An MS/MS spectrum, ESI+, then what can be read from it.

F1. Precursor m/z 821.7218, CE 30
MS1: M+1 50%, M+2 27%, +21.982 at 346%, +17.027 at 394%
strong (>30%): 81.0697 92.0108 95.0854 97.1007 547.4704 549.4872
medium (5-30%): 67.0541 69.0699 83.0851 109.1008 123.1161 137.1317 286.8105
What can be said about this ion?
Best ion formula, uncertain: C51H97O7+. Another ion of the same compound would help confirm this. Retention time: 22.7 min.
Peak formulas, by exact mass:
  549.4872 = C35H65O4+
  547.4704 = C35H63O4+
  137.1317 = C10H17+
  123.1161 = C9H15+
  109.1008 = C8H13+
  97.1007 = C7H13+
  95.0854 = C7H11+
  83.0851 = C6H11+
  81.0697 = C6H9+
  69.0699 = C5H9+
  67.0541 = C5H7+

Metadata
Source: Mus musculus
Mass spectrometer: Thermo Q Exactive Orbitrap
Run details: genotype: wild type; strain: 3T3-L1; time: 96 h; dose: 100 uM; material: differentiated adipocytes (cultured cells); treatment: even-chain fatty acid mix (FA 16:0, FA 16:1(9Z))
Title: Quantifying acyl-chain diversity in isobaric compound lipids containing monomethyl branched-chain fatty acids
